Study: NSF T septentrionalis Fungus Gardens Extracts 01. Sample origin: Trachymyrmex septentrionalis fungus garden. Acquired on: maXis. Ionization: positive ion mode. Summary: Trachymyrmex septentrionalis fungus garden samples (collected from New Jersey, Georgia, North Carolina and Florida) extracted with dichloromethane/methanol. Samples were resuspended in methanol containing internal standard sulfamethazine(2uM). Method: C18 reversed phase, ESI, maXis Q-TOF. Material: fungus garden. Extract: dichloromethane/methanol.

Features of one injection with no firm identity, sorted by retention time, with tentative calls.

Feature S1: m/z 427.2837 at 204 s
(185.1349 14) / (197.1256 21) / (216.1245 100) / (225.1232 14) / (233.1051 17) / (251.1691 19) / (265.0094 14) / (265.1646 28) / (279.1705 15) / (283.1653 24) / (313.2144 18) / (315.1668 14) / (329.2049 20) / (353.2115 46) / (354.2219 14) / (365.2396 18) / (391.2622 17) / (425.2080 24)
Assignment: Ion formula probably C27H39O4+. Much of the strong signal is not assigned to this ion.

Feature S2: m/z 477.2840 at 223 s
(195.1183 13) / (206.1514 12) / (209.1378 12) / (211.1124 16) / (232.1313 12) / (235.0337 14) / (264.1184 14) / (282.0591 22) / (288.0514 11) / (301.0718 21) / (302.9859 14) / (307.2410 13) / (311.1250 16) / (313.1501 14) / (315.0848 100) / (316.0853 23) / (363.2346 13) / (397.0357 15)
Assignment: Ion formula probably C27H41O7+. Much of the strong signal is not assigned to this ion.

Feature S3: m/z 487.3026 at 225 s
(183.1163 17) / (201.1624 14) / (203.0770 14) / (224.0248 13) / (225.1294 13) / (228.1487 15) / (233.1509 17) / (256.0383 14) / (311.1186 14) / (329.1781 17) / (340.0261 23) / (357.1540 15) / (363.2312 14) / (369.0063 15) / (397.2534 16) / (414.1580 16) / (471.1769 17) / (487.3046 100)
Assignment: Ion formula probably C27H44NaO6+. This ion alone may not settle the call.

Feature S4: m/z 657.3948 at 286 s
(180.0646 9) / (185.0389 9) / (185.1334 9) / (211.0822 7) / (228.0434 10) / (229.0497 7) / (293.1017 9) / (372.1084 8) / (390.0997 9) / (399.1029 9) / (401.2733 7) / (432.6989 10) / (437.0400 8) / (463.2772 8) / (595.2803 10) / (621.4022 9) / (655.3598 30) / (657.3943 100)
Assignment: Ion formula probably C36H58NaO9+. This ion alone may not settle the call.

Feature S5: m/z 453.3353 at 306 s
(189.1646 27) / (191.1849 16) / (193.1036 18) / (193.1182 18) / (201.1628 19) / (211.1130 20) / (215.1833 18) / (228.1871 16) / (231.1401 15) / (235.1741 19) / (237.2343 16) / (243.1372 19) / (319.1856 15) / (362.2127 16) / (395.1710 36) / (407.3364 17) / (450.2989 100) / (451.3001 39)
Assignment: Ion formula probably C30H45O3+. Much of the strong signal is not assigned to this ion.

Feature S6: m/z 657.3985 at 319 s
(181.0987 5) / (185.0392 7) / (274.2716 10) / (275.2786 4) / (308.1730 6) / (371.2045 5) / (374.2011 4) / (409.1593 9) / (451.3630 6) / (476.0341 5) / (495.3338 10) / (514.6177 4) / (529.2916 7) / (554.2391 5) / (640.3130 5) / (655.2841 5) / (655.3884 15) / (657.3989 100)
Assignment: Ion formula probably C36H58NaO9+. This scan alone may not settle the call.

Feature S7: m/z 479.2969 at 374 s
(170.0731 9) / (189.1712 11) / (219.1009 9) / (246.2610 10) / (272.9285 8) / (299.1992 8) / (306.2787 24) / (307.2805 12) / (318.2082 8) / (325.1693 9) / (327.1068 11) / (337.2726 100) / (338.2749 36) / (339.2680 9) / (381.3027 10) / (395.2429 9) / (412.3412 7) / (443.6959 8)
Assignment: A weak lead: LPE 18:2, C23H44NO7P, [M+H]+. The selected precursor is its M+1 isotope peak.

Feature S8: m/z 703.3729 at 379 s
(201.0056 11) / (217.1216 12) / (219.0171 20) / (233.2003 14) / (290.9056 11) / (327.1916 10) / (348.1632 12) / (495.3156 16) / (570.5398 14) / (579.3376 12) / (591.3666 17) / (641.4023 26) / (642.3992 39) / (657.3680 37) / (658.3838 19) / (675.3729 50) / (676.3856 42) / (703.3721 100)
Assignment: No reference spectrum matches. Formula: undetermined. Mass differences fit CH2O2 to 657.3680.
